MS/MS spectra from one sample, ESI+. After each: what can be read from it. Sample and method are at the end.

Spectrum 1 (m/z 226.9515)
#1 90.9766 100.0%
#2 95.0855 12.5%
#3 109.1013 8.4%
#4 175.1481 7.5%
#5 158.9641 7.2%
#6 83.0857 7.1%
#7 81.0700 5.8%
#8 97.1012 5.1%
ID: Likely salt cluster ion: C3HO4F3Na3+. Retention 236 s.

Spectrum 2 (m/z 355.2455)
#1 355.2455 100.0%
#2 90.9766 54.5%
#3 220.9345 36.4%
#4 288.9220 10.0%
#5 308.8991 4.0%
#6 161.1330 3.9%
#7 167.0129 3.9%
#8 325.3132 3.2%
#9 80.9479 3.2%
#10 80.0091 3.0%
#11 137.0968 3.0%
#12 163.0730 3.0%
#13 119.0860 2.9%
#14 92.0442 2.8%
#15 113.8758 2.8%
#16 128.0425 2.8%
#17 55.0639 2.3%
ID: Composition C18H36NaO5+; not identified further. Another ion of the same compound would help confirm this. Much of the strong signal is not assigned to this ion. Retention 238 s.

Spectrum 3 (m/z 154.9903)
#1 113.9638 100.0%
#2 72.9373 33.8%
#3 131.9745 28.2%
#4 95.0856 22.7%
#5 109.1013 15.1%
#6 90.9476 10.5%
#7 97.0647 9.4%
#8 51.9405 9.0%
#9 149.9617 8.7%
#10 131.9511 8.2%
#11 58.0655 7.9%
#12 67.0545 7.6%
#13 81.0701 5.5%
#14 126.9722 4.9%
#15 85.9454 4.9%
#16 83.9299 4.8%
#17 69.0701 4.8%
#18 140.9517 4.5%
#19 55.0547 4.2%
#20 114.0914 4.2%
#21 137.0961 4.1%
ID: Likely iron adduct ion: FeC4H7N2O+. Retention 239 s.

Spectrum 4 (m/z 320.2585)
#1 320.2582 100.0% [C20H34NO2+ precursor]
#2 80.0496 20.1% [C5H6N+]
#3 182.1179 3.7% [C10H16NO2+ loss of C10H18]
#4 235.0424 2.6%
#5 275.1750 1.8%
#6 188.0471 1.8%
#7 69.0702 1.6% [C5H9+]
#8 187.0388 1.4%
#9 55.0547 1.3% [C4H7+]
#10 109.1009 1.2% [C8H13+]
#11 83.0855 1.2% [C6H11+]
#12 81.0531 1.2%
#13 86.0964 1.2% [C5H12N+]
#14 95.0854 1.2% [C7H11+]
#15 159.0442 1.1%
#16 246.1363 1.1%
#17 97.0648 0.9% [C6H9O+]
#18 97.1014 0.9% [C7H13+]
#19 204.1021 0.8%
ID: Likely formula C20H34NO2 ([M]+, ion C20H34NO2+). Retention 239 s.
Candidates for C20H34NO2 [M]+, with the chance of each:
15-pyridin-1-ium-1-ylpentadecanoic acid, O=C(O)CCCCCCCCCCCCCC[n+]1ccccc1 (0.48)
something else (0.52)

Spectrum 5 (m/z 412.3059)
#1 341.2473 100.0% [C23H33O2+ loss of H9NO3]
#2 342.2505 38.0%
#3 359.2583 25.4% [C23H35O3+ loss of 2 H2O + NH3]
#4 323.2372 10.1% [C23H31O+ loss of H11NO4]
#5 381.1361 9.4%
#6 213.1641 7.7% [C16H21+ loss of C7H21NO5]
#7 360.2610 7.4%
#8 81.0699 6.8% [C6H9+]
#9 109.1013 6.7% [C8H13+]
#10 213.1271 5.2% [C15H17O+ loss of C8H25NO4]
#11 281.2284 5.0%
#12 87.0441 5.0% [C4H7O2+]
#13 159.1166 4.9% [C12H15+]
#14 393.7959 4.4%
#15 64.9962 4.3%
#16 166.0371 4.2%
#17 168.9806 4.2%
#18 309.1894 4.2%
#19 171.1170 4.0% [C13H15+]
#20 324.2417 4.0%
ID: [M+NH4]+ of C23H38O5; best candidate, uncertain: Norcholic acid, CC(CC(=O)O)C1CCC2C3C(O)CC4CC(O)CCC4(C)C3CC(O)C12C. Likely class: Steroids and steroid derivatives. Retention 240 s.
Candidates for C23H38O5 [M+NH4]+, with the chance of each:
Norcholic acid, CC(CC(=O)O)C1CCC2C3C(O)CC4CC(O)CCC4(C)C3CC(O)C12C (0.60)
Noravicholic acid, CC(CC(=O)O)C1C(O)CC2C3C(O)CC4CC(O)CCC4(C)C3CCC21C (0.08)
CC(CCC(=O)O)C1CCC2C1C(O)CC1C2C(O)CC2CC(O)CCC21C (0.05)
CC12CCC(O)CC1CC(O)C1C2CC(O)C2(C)C(CCCC(=O)O)CCC12 (0.03)
CC(CCC(=O)O)C1CCC2C3C(O)CC4CC(O)CCC4C3CC(O)C12C (0.03)
something else (0.21)

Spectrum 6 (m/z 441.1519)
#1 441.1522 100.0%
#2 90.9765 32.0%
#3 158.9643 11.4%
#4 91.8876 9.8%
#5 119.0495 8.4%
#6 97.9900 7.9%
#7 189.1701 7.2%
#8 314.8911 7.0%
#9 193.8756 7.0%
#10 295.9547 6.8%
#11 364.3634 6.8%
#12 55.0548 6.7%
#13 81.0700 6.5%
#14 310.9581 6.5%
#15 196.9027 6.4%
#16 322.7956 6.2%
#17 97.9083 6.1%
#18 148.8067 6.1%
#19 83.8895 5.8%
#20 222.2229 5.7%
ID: Tentative composition C22H26NaO8+. This scan alone may not settle the call. Retention 241 s.

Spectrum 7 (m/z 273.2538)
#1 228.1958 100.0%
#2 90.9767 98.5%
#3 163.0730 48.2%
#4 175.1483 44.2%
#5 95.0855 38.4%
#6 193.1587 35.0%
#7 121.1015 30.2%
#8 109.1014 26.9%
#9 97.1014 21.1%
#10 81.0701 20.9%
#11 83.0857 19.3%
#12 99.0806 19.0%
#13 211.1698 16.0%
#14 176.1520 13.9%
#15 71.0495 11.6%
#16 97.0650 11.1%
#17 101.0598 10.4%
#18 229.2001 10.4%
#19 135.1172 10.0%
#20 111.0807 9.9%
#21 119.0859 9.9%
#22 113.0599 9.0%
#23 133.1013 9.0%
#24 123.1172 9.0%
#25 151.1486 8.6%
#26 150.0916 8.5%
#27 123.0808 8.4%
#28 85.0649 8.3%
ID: Losses from the precursor: C2H7N to 228.1958. Small ions: 151.1486 C11H19+, 123.1172 C9H15+, 109.1014 C8H13+, 101.0598 C5H9O2+, 99.0806 C6H11O+, 97.1014 C7H13+, 95.0855 C7H11+, 85.0649 C5H9O+, 83.0857 C6H11+, 81.0701 C6H9+, 71.0495 C4H7O+. Retention 242 s.

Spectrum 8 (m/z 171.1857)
#1 100.1121 100.0% [C6H14N+ loss of C4H9N]
#2 142.1467 18.6%
#3 88.9526 13.8%
#4 150.0142 12.0%
#5 89.0710 10.6%
#6 148.9772 9.9%
#7 128.1436 9.3% [C8H18N+ loss of C2H5N]
#8 171.1856 8.9% [C10H23N2+ precursor]
#9 72.0446 7.7%
#10 111.0805 7.6%
#11 130.9669 7.4%
#12 122.0193 7.2%
#13 125.0962 6.9%
#14 83.0856 6.7% [C6H11+ loss of C4H12N2]
#15 72.0812 5.4% [C4H10N+ loss of C6H13N]
#16 113.1076 4.7% [C6H13N2+ loss of C4H10]
#17 132.0040 4.6%
#18 130.0085 4.5%
#19 109.1015 4.4%
ID: Likely formula C10H22N2 ([M+H]+, ion C10H23N2+). Retention 243 s.
Candidates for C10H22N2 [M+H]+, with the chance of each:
N,N,N',N'-tetraethylethene-1,2-diamine, CCN(C=CN(CC)CC)CC (0.17)
something else (0.83)

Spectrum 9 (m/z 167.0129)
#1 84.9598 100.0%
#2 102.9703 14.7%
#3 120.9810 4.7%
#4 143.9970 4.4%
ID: Likely inorganic or metal-containing ion. Retention 244 s.

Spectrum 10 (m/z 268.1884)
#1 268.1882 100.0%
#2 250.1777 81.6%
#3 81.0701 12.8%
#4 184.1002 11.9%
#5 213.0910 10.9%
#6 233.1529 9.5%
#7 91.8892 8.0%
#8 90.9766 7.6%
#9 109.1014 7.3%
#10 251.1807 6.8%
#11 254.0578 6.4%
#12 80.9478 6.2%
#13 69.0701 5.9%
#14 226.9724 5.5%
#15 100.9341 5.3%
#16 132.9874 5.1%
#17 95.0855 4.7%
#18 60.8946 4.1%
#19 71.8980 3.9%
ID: Losses from the precursor: H2O to 250.1777. Small ions: 69.0701 C5H9+. Retention 245 s.

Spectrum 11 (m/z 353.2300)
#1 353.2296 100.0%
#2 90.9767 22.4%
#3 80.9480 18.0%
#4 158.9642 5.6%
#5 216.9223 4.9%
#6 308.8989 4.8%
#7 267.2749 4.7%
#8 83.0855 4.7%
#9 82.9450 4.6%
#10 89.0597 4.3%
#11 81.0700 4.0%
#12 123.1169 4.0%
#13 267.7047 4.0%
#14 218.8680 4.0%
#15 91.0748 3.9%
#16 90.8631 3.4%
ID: Tentative composition C18H34NaO5+. This scan alone may not settle the call. Retention 246 s.

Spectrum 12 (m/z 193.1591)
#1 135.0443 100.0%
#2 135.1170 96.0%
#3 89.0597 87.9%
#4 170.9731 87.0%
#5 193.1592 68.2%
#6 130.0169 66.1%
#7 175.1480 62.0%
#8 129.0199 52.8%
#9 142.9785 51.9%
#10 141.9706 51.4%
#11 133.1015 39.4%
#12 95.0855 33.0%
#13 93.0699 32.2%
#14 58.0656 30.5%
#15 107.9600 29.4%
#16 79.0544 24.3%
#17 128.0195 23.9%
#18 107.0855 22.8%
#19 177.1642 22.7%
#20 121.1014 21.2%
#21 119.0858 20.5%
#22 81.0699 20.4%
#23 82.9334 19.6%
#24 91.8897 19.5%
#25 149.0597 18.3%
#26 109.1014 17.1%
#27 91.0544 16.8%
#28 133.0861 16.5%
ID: Tentative composition C13H21O+. Much of the strong signal is not assigned to this ion. Retention 246 s.

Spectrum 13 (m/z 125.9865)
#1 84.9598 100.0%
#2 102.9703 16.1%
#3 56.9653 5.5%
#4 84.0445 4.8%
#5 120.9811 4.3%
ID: Likely calcium adduct ion: CaC3H4NO2+. Retention 246 s.

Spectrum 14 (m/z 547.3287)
#1 255.1491 100.0% [C16H19N2O+]
#2 422.2436 87.1% [C25H32N3O3+ loss of C7H11NO]
#3 423.2480 33.3%
#4 547.3288 21.4% [C32H43N4O4+ precursor]
#5 256.1522 21.0%
#6 91.8889 9.0%
#7 271.1439 6.8% [C16H19N2O2+]
#8 284.0709 6.3% [C19H10NO2+]
#9 300.1826 6.2%
#10 102.1030 5.9% [C4H12N3+]
#11 126.0916 5.9% [C7H12NO+]
#12 175.9163 5.8%
#13 359.9162 5.7%
#14 355.7653 5.6%
#15 167.1070 5.5% [C10H15O2+]
#16 195.1520 5.5%
#17 213.7539 5.4%
#18 276.3263 5.3%
#19 90.9764 5.1%
#20 89.0596 5.0%
#21 111.0767 4.7%
#22 89.0623 4.7%
ID: Likely formula C32H42N4O4 ([M+H]+, ion C32H43N4O4+). Retention 247 s.

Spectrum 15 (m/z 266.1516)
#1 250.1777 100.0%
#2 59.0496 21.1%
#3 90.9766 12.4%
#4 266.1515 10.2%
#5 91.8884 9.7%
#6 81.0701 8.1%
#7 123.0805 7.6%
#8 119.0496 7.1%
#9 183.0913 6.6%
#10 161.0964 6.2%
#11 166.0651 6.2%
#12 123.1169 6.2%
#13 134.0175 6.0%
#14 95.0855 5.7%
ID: Composition C13H25KNO2+; not identified further. Another ion of the same compound would help confirm this. Much of the strong signal is not assigned to this ion. Retention 248 s.

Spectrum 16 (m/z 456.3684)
#1 385.3099 100.0% [C26H41O2+ loss of H9NO3]
#2 129.0912 37.6% [C7H13O2+]
#3 386.3133 30.6%
#4 403.3205 28.2% [C26H43O3+ loss of 2 H2O + NH3]
#5 367.2992 20.1% [C26H39O+ loss of H11NO4]
#6 349.2885 17.4%
#7 145.1014 13.5% [C11H13+]
#8 253.1949 12.3%
#9 227.1793 11.4% [C17H23+]
#10 159.1168 10.7% [C12H15+]
#11 111.0805 9.6% [C7H11O+]
#12 95.0855 9.6% [C7H11+]
#13 161.1323 9.2% [C12H17+]
#14 213.1639 9.0% [C16H21+]
#15 81.0700 8.7% [C6H9+]
#16 107.0855 8.3% [C8H11+]
#17 404.3239 8.2%
#18 135.1171 8.0% [C10H15+]
#19 147.1170 7.6% [C11H15+]
#20 323.2733 7.5% [C24H35+ loss of C2H15NO5]
#21 215.1794 7.4% [C16H23+]
#22 119.0857 7.0% [C9H11+]
#23 113.0962 6.8% [C7H13O+]
#24 83.0856 6.6% [C6H11+]
#25 109.1013 6.6% [C8H13+]
#26 368.3026 6.4%
#27 133.1014 6.3% [C10H13+]
#28 241.1952 5.5% [C18H25+]
ID: [M+NH4]+ of C26H46O5; a weak lead is CC(O)C(O)CCC(C)C1CCC2C3C(O)CC4CC(O)CCC4(C)C3CC(O)C12C or something close to it. Likely class: Steroids and steroid derivatives. Retention 249 s.
Candidates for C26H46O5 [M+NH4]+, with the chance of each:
CC(O)C(O)CCC(C)C1CCC2C3C(O)CC4CC(O)CCC4(C)C3CC(O)C12C (0.22)
CC(CCC(O)CCO)C1CCC2C3C(O)CC4CC(O)CCC4(C)C3CC(O)C12C (0.13)
something else (0.65)

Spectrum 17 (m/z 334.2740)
#1 334.2739 100.0% [C21H36NO2+ precursor]
#2 80.0496 22.4% [C5H6N+]
#3 102.0914 2.1% [C5H12NO+]
#4 276.2319 2.0% [C18H30NO+ loss of C3H6O]
#5 69.0702 1.6% [C5H9+]
#6 170.0963 1.4% [C12H12N+ loss of C9H24O2]
#7 105.0700 1.4% [C8H9+]
#8 83.0856 1.3% [C6H11+]
#9 81.0530 1.2%
#10 123.0441 1.1% [C7H7O2+]
#11 57.0703 0.9% [C4H9+]
ID: [M]+ of C21H36NO2; probably 16-pyridin-1-ium-1-ylhexadecanoic acid, O=C(O)CCCCCCCCCCCCCCC[n+]1ccccc1 or a near isomer. Retention 250 s.
Candidates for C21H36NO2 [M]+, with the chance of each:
16-pyridin-1-ium-1-ylhexadecanoic acid, O=C(O)CCCCCCCCCCCCCCC[n+]1ccccc1 (0.71)
something else (0.29)

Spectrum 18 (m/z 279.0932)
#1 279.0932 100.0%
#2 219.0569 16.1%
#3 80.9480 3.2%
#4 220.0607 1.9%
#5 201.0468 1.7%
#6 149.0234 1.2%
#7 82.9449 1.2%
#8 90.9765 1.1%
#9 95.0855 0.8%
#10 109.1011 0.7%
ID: Tentative composition C18H16OP+. Retention 251 s.

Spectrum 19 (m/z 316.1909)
#1 316.1905 100.0% [C19H26NO3+ precursor]
#2 72.0810 12.9% [C4H10N+]
#3 98.0599 11.6% [C5H8NO+]
#4 123.0442 8.6% [C7H7O2+ loss of C12H19NO]
#5 149.0596 4.1% [C9H9O2+ loss of C10H17NO]
#6 90.9766 3.7%
#7 97.0649 3.2% [C6H9O+]
#8 107.0492 2.9% [C7H7O+]
#9 163.0385 2.7% [C9H7O3+ loss of C10H19N]
#10 70.0655 2.6% [C4H8N+]
#11 175.1120 2.4% [C12H15O+ loss of C7H11NO2]
#12 55.0183 2.1% [C3H3O+]
#13 228.1962 2.1%
#14 255.7223 2.1%
#15 173.0843 2.1% [C11H11NO+•]
#16 298.3263 2.0%
#17 107.0856 1.9% [C8H11+]
#18 143.0487 1.7% [C10H7O+ loss of C9H19NO2]
#19 178.1580 1.7%
#20 81.0701 1.7% [C6H9+]
#21 69.9040 1.6%
ID: Likely formula C19H25NO3 ([M+H]+, ion C19H26NO3+). Retention 251 s.
Candidates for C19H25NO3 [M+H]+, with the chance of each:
O=C(C=CCCCCC=Cc1ccc(O)c(O)c1)N1CCCC1 (in silico) (0.12)
O=C(CCCCCC=Cc1ccc2c(c1)OCO2)N1CCCC1 (in silico) (0.04)
something else (0.84)

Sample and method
Organism: Homo sapiens
Mass spectrometer: Q Exactive
Study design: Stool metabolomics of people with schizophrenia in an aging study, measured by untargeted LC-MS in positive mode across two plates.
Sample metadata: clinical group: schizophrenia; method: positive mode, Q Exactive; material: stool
Title: Schizophrenia and aging study
Keywords: Metabolomics, Stool, LC/MS
Repository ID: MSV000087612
